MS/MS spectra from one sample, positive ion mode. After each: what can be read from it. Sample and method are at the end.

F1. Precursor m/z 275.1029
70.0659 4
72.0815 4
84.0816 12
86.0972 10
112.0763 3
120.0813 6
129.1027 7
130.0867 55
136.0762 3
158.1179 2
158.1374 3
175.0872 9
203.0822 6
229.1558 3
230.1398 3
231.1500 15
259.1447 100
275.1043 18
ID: Low-mass fragments fit 120.0813 C8H10N+, 86.0972 C5H12N+, 84.0816 C5H10N+. Eluted at 5.9 min.

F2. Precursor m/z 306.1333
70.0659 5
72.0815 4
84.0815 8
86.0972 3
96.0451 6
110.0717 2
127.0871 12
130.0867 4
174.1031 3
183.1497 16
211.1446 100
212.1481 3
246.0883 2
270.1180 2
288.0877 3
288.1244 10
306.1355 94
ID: Tentative composition C16H20NO5+. A better scan would help confirm this. Eluted at 5.9 min.

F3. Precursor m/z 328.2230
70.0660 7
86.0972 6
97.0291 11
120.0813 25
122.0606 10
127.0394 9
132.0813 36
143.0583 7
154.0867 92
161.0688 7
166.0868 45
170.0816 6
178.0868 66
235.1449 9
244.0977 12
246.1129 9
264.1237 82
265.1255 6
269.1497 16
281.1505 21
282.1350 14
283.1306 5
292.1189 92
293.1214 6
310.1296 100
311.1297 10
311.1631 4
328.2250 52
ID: Precursor loses C3H9N to 269.1497. Low-mass fragments fit 170.0816 C8H12NO3+, 154.0867 C8H12NO2+, 127.0394 C6H7O3+, 122.0606 C7H8NO+, 120.0813 C8H10N+, 97.0291 C5H5O2+, 86.0972 C5H12N+, 70.0660 C4H8N+. Eluted at 5.9 min.

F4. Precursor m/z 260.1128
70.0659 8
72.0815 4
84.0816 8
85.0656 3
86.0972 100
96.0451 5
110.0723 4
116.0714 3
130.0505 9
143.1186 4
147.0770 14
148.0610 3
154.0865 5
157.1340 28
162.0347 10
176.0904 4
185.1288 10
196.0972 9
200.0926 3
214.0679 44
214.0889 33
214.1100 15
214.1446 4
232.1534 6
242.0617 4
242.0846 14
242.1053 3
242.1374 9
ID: Ion C11H18NO6+, likely [M+H]+ of C11H17NO6; structure open. Eluted at 5.9 min.

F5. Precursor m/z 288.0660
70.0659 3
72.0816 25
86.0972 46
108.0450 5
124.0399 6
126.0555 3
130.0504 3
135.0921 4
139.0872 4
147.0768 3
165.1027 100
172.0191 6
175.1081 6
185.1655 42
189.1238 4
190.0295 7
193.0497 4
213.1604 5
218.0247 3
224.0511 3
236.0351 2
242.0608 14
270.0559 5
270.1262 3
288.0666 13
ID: Precursor loses CH2O2 to 242.0608. Low-mass fragments fit 165.1027 C9H13N2O+, 124.0399 C6H6NO2+, 86.0972 C5H12N+, 72.0816 C4H10N+. Eluted at 5.9 min.

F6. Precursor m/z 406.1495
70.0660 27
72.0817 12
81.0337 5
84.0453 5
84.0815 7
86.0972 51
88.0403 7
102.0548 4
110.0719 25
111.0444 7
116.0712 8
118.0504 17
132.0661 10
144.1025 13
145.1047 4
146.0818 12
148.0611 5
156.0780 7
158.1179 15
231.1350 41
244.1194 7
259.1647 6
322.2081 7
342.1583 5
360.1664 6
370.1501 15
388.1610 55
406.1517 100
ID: Low-mass fragments fit 158.1179 C8H16NO2+, 156.0780 C6H10N3O2+, 148.0611 C5H10NO4+, 146.0818 C6H12NO3+, 144.1025 C7H14NO2+, 132.0661 C5H10NO3+, 118.0504 C4H8NO3+, 116.0712 C5H10NO2+, 111.0444 C6H7O2+, 110.0719 C5H8N3+, 88.0403 C3H6NO2+, 86.0972 C5H12N+, 84.0815 C5H10N+, 84.0453 C4H6NO+, 81.0337 C5H5O+, 70.0660 C4H8N+. Eluted at 5.9 min.

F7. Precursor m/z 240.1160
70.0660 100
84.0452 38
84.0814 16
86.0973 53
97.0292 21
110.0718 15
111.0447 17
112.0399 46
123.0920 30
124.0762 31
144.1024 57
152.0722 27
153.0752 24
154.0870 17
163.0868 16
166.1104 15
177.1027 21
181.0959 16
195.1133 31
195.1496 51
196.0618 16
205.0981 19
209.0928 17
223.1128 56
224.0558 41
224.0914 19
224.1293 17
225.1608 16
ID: Low-mass fragments fit 124.0762 C7H10NO+, 123.0920 C7H11N2+, 110.0718 C5H8N3+, 86.0973 C5H12N+, 84.0814 C5H10N+, 84.0452 C4H6NO+, 70.0660 C4H8N+. Eluted at 5.9 min.

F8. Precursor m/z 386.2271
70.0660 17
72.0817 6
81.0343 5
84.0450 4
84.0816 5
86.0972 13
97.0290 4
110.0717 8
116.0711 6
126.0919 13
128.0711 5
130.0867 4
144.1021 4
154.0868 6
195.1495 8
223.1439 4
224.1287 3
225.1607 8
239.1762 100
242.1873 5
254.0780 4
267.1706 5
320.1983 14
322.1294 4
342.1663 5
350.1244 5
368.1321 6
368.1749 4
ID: Low-mass fragments fit 154.0868 C8H12NO2+, 128.0711 C6H10NO2+, 126.0919 C7H12NO+, 116.0711 C5H10NO2+, 110.0717 C5H8N3+, 86.0972 C5H12N+, 84.0816 C5H10N+, 81.0343 C5H5O+, 70.0660 C4H8N+. Eluted at 5.9 min.

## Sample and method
Source given for the study: cereal vinegar sediment (food)
MS platform: Q Exactive HF-X
This injection: material: cereal vinegar sediment; extract: 80% methanol; method: positive mode, HSS T3, Q Exactive HF-X
Project: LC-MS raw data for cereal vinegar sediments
Tags: cereal vinegar sediment, LC-MS
